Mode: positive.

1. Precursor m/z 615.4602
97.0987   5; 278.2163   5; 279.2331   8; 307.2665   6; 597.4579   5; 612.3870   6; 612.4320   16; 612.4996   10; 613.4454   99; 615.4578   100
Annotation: Best ion formula, uncertain: C36H64NaO6+. A better scan would help confirm this. Observed at 674 s.

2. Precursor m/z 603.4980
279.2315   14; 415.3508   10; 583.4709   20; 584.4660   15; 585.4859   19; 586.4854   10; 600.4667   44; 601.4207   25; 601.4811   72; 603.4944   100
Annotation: Best ion formula, uncertain: C38H67O5+. Observed at 676 s.

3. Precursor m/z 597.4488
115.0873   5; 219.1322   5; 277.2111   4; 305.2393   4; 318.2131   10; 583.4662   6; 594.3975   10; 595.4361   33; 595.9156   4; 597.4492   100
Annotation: Best ion formula, uncertain: C36H62NaO5+. Another ion of the same compound would help confirm this. Observed at 677 s.

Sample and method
Organism or sample type: Mus musculus
Acquired on: maXis
Preparation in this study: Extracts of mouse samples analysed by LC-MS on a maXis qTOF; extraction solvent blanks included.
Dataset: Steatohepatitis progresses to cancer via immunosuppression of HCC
Tags: HCC, NAFLD, NASH
